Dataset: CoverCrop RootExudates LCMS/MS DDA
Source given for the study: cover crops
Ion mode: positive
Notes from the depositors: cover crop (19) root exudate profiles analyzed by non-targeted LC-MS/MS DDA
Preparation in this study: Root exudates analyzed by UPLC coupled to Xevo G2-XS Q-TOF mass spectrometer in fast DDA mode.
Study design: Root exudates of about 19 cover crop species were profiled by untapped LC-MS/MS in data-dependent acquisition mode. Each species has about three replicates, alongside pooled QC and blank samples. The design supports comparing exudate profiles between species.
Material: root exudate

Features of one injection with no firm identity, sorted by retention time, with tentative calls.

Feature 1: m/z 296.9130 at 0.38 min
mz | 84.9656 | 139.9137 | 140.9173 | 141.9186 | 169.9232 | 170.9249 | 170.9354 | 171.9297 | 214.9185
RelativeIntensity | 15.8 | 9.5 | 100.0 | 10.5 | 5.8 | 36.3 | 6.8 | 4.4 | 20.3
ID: Reads as inorganic or metal-containing ion. (p = 0.80)

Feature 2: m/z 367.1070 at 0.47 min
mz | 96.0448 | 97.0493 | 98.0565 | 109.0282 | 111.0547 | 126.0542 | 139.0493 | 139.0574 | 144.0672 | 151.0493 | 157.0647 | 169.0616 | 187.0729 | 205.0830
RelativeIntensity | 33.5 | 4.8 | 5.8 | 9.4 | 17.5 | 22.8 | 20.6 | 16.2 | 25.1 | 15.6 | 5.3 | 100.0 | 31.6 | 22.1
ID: Tentative composition C17H20ClN2O5+. (p = 0.58).
Structure candidates for C17H19ClN2O5 [M+H]+, most likely first: CCOC(=O)C1=C(COC(=O)Cc2ccc(Cl)cc2)NC(=O)NC1C (18%); none of these (82%)
Fragment ions: 205.0830 C7H13N2O5+; 187.0729 C7H11N2O4+; 157.0647 C11H9O+; 151.0493 C7H7N2O2+; 139.0493 C6H7N2O2+; 126.0542 C6H8NO2+; 111.0547 C5H7N2O+; 109.0282 C6H5O2+; 96.0448 C5H6NO+

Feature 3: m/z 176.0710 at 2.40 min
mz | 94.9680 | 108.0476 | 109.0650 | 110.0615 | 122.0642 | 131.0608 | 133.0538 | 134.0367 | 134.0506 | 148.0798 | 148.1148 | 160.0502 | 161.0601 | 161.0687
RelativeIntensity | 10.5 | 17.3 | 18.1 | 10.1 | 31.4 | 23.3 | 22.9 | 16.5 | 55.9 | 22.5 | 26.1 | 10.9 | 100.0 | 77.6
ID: Tentative composition C10H10NO2+.

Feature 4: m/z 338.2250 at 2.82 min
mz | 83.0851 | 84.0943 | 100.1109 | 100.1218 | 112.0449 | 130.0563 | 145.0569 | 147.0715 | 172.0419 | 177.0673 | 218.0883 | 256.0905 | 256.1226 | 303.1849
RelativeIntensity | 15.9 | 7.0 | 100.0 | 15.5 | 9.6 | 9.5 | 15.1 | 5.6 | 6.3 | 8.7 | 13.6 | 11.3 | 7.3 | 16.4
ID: Tentative composition C21H28N3O+. This scan alone may not settle the call. (p = 0.58).
Structure candidates for C21H27N3O [M+H]+, most likely first: Metodesnitazene, CCN(CC)CCn1c(Cc2ccc(OC)cc2)nc2ccccc21 (27%); none of these (73%)
Fragment ions: 303.1849 C21H23N2+; 100.1109 C6H14N+; 83.0851 C6H11+

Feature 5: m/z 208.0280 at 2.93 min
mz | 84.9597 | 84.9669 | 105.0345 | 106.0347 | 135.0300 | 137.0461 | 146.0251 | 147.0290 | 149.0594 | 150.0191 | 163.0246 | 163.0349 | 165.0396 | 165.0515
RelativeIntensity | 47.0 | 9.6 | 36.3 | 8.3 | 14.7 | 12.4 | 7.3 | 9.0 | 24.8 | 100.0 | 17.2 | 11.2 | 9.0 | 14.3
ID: Likely calcium adduct ion: CaC6H11NO3Na+. (p = 0.52)

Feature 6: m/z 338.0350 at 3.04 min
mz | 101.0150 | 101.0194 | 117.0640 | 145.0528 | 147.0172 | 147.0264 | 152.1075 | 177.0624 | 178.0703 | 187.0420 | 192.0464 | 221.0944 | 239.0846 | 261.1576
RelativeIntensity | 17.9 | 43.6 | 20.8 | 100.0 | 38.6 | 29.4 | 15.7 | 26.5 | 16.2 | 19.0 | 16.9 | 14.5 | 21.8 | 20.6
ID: Tentative composition C14H13ClN3O3S+.

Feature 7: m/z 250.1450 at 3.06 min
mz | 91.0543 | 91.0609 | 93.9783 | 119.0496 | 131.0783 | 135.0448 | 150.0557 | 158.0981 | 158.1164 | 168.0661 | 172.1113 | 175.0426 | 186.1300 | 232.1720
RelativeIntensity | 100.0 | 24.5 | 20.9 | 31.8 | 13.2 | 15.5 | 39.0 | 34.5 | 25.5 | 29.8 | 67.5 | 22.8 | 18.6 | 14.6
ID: Tentative composition C14H20NO3+. (p = 0.57).
Fragment ions: 172.1113 C12H14N+; 168.0661 C8H10NO3+; 158.1164 C8H16NO2+; 150.0557 C8H8NO2+; 135.0448 C8H7O2+; 119.0496 C8H7O+; 91.0543 C7H7+

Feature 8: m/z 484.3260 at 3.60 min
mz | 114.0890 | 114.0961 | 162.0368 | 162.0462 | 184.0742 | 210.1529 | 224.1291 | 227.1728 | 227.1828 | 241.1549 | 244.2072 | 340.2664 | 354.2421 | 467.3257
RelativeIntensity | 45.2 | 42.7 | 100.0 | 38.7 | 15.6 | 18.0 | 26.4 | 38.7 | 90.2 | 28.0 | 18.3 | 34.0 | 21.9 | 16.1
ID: Tentative composition C26H46NO7+. The call may need more than this one scan. Much of the strong signal is not assigned to this ion.

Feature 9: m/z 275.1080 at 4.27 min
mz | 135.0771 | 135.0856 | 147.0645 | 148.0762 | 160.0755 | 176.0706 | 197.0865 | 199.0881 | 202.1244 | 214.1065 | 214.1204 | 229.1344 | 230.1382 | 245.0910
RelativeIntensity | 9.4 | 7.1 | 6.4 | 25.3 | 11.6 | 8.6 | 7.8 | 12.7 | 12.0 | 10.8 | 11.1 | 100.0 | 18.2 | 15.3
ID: Likely calcium adduct ion: CaC13H19N2O2+. (p = 0.57)

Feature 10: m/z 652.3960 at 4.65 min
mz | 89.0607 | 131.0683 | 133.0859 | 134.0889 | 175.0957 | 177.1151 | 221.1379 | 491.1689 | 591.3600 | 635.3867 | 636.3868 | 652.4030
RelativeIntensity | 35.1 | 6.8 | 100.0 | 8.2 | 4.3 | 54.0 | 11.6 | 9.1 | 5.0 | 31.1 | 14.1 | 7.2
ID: Tentative composition C31H58NO13+. The call may need more than this one scan. (p = 0.55).
Fragment ions: 221.1379 C10H21O5+; 175.0957 C8H15O4+; 133.0859 C6H13O3+; 89.0607 C4H9O2+

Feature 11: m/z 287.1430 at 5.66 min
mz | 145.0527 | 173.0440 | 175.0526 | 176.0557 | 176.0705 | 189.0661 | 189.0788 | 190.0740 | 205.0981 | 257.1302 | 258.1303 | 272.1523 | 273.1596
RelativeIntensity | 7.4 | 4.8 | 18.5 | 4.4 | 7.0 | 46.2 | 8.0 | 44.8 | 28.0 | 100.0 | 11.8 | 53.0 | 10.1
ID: Likely calcium adduct ion: CaC15H23N2O+. (p = 0.66)

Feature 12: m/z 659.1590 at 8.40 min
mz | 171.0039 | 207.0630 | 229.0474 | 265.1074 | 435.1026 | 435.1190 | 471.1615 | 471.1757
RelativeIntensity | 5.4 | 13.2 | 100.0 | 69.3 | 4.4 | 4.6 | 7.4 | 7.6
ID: Tentative composition C29H32NaO16+. This scan alone may not settle the call. (p = 0.76).
Fragment ions: 435.1026 C22H20NaO8+; 265.1074 C14H17O5+; 207.0630 C9H12NaO4+

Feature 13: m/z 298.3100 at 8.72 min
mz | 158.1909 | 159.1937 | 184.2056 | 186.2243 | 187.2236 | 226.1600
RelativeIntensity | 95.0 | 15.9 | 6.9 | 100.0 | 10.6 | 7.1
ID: Ion formula C19H40NO+; adduct and structure open.

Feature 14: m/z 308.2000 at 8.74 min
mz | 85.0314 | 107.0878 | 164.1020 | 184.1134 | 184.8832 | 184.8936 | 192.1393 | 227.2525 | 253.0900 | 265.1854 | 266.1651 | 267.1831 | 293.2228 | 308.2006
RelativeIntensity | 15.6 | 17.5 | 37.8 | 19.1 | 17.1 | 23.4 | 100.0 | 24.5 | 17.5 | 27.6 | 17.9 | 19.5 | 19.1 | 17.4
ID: Tentative composition C16H26N3O3+. This scan alone may not settle the call. (p = 0.70).
Fragment ions: 192.1393 C12H18NO+; 184.1134 C13H14N+; 164.1020 C5H14N3O3+

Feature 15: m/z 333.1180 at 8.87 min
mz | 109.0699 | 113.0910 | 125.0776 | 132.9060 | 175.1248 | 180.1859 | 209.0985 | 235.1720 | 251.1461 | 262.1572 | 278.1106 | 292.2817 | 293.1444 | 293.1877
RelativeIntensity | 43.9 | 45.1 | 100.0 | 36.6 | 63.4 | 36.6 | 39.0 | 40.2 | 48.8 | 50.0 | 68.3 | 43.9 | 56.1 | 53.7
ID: Tentative composition C18H18N2NaO3+. This ion alone may not settle the call. Much of the strong signal is not assigned to this ion.

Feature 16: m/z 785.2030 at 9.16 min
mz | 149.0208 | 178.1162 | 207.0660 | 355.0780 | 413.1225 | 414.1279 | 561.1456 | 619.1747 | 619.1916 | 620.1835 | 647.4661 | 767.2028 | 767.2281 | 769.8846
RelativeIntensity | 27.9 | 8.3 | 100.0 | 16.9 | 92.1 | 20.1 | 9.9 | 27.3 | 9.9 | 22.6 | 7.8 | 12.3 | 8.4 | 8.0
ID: Tentative composition C41H37O16+. This ion alone may not settle the call. (p = 0.61).
Fragment ions: 767.2028 C41H35O15+; 619.1916 C37H31O9+; 619.1747 C40H27O7+; 413.1225 C22H21O8+; 207.0660 C11H11O4+

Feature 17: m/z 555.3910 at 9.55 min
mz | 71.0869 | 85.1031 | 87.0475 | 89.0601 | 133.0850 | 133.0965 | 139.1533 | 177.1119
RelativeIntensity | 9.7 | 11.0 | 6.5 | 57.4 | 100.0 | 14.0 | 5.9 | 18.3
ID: Tentative composition C31H55O8+. This ion alone may not settle the call. (p = 0.72).
Fragment ions: 71.0869 C5H11+

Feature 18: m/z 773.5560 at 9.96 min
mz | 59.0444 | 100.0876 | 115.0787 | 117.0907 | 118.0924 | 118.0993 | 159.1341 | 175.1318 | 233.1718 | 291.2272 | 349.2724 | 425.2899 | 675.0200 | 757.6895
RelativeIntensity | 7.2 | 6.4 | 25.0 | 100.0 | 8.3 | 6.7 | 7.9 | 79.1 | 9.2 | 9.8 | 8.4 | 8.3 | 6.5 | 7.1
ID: Tentative composition C39H81O14+. (p = 0.57).
Structure candidates for C39H80O14 [M+H]+, most likely first: CC(O)COC(C)COC(C)COC(C)COC(C)COC(C)COC(C)COC(C)COC(C)COC(C)COC(C)COC(C)COC(C)CO (38%); none of these (62%)
Fragment ions: 425.2899 C24H41O6+; 349.2724 C22H37O3+; 175.1318 C9H19O3+; 117.0907 C6H13O2+

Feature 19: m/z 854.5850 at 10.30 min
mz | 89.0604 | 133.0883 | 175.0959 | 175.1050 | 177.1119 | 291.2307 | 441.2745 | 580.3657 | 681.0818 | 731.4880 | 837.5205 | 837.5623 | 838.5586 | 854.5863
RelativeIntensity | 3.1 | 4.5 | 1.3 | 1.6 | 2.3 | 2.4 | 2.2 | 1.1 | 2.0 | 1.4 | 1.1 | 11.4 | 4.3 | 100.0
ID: Tentative composition C43H84NO15+. The call may need more than this one scan. (p = 0.60).
Fragment ions: 854.5863 C43H84NO15+ (precursor); 838.5586 C42H80NO15+; 837.5623 C43H81O15+; 580.3657 C28H54NO11+; 441.2745 C31H37O2+; 291.2307 C19H31O2+; 177.1119 C8H17O4+; 175.0959 C8H15O4+; 89.0604 C4H9O2+

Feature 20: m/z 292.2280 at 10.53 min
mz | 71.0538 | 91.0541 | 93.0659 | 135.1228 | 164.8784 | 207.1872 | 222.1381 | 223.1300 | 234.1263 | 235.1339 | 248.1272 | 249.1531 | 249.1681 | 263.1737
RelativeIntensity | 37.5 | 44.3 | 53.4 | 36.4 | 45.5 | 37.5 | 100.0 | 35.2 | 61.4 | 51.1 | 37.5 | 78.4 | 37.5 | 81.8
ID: Tentative composition C18H30NO2+. This scan alone may not settle the call.

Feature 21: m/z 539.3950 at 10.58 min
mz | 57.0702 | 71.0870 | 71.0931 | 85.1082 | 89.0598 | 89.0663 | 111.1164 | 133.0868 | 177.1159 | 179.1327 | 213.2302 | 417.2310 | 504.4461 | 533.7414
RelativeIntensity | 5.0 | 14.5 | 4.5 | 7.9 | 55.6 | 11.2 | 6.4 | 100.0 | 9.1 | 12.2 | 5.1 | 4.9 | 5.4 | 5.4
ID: Tentative composition C31H55O7+. This ion alone may not settle the call. (p = 0.60).
Fragment ions: 111.1164 C8H15+; 71.0870 C5H11+; 57.0702 C4H9+

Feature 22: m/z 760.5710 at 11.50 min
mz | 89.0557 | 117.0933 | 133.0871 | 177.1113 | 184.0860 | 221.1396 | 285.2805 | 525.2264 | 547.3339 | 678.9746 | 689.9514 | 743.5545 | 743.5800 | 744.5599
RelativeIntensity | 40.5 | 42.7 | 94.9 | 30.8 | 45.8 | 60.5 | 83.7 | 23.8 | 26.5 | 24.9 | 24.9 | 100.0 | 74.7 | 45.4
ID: Tentative composition C38H82NO13+.

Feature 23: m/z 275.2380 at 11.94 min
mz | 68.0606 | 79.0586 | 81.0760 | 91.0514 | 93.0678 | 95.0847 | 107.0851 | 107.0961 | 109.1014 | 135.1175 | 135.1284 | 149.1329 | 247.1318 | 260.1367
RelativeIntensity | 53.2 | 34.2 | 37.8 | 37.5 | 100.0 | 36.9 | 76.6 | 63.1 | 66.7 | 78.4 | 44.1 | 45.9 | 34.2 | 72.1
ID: Tentative composition C19H31O+. Much of the strong signal is not assigned to this ion.

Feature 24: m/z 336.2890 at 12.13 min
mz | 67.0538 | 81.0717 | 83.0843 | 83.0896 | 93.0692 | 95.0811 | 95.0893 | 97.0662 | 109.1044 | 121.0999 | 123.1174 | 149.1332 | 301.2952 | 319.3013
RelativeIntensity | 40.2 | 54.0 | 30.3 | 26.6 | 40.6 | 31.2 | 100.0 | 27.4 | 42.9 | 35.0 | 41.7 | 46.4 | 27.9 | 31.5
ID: Ion formula C21H38NO2+; adduct and structure open.

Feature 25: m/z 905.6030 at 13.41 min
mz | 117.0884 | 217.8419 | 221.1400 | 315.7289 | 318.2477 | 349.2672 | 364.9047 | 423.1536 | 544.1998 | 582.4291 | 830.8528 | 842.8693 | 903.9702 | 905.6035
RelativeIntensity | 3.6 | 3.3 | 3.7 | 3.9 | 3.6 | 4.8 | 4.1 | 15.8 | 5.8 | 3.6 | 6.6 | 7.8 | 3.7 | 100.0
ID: Tentative composition C46H90KO14+. This ion alone may not settle the call.

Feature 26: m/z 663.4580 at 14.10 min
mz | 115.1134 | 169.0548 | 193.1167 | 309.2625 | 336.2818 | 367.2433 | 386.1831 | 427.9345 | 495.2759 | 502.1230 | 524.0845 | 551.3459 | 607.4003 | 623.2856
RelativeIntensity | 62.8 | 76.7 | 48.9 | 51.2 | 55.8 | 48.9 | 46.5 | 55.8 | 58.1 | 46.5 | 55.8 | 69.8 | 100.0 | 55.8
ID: Tentative composition C42H64O4P+. This scan alone may not settle the call.

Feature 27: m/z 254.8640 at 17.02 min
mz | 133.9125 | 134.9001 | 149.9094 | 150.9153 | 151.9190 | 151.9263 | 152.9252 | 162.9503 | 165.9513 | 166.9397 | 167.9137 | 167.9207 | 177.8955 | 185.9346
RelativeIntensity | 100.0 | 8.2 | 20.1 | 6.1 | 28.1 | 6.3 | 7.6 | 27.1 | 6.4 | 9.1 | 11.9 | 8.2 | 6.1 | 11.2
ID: Reads as inorganic or metal-containing ion. (p = 0.65)

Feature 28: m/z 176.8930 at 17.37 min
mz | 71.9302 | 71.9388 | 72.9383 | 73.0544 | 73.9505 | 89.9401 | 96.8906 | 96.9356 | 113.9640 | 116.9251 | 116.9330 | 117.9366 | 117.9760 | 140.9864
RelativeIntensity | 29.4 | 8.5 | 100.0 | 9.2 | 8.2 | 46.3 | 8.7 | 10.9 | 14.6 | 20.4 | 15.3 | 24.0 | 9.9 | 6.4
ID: Reads as inorganic or metal-containing ion. (p = 0.65)
